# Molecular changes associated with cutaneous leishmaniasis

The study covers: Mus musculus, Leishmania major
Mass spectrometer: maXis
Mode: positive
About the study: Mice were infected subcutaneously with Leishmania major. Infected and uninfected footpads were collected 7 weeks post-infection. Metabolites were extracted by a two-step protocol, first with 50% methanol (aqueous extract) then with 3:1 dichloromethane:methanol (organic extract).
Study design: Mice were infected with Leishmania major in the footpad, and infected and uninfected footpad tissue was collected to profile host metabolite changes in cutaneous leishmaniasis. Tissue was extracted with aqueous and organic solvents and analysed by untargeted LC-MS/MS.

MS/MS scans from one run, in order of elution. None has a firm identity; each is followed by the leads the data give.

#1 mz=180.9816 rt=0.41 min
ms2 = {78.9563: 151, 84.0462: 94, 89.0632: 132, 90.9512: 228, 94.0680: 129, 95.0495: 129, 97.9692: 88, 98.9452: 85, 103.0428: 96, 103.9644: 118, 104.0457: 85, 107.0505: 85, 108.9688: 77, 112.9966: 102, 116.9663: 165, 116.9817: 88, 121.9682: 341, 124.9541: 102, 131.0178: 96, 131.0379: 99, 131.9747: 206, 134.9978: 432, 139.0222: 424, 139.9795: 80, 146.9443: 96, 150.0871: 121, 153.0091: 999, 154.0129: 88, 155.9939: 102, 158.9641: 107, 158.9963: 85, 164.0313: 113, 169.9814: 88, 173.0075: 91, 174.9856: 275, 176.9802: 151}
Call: Neutral losses: CH2O2 + H2O to 116.9663. No confident formula. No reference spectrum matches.

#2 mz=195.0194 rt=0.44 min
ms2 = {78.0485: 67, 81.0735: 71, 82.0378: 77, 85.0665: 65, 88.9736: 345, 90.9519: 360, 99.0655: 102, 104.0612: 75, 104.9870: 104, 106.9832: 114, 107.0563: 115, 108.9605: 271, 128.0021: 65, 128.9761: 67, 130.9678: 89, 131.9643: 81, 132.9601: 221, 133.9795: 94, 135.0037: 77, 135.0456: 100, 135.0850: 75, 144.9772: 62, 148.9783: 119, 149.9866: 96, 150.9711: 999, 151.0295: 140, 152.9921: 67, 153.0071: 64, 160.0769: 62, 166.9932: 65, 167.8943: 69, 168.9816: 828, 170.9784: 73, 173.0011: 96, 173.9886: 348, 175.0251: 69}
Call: Likely inorganic or metal-containing ion. This scan alone may not settle the call. (p = 0.78)

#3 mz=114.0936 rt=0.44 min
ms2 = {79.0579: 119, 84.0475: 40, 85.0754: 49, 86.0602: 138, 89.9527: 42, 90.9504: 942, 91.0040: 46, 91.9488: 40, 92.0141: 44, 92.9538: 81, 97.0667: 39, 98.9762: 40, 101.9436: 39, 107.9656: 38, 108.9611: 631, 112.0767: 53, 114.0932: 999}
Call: No confident formula. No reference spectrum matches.

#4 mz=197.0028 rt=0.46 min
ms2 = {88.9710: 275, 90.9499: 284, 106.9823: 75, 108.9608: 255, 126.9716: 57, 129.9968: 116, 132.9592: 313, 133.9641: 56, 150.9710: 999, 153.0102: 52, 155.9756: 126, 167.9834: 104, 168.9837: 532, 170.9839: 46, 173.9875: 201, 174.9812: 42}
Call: Likely inorganic or metal-containing ion. (p = 0.80)

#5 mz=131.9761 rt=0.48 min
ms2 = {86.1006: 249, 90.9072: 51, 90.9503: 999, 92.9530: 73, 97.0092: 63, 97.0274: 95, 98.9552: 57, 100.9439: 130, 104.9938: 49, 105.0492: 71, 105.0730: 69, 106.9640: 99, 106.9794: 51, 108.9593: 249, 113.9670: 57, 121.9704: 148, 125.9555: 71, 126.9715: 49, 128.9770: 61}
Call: Likely inorganic or metal-containing ion. (p = 0.80)

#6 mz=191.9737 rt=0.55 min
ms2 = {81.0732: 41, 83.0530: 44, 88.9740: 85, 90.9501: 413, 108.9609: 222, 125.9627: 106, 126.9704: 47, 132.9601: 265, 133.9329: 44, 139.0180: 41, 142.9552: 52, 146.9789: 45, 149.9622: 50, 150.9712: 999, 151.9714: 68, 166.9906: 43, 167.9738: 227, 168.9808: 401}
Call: Likely inorganic or metal-containing ion. (p = 0.80)

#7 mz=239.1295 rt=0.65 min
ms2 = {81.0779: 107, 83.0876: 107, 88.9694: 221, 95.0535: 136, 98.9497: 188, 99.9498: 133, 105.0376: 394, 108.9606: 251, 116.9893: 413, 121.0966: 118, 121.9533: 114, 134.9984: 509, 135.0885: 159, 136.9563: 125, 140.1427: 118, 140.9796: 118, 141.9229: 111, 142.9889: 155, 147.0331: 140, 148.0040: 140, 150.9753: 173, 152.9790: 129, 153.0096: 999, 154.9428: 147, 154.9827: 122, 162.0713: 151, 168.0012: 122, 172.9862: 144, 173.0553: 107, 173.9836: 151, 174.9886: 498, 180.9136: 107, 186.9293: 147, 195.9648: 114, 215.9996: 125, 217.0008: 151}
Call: No confident formula. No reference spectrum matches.

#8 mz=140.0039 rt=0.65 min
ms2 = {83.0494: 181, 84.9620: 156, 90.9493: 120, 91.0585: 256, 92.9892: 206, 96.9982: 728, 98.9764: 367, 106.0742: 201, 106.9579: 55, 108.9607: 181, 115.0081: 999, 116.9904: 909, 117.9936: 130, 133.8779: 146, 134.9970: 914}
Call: Neutral losses: CH5N to 108.9607, HNCO to 96.9982. No confident formula. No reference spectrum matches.
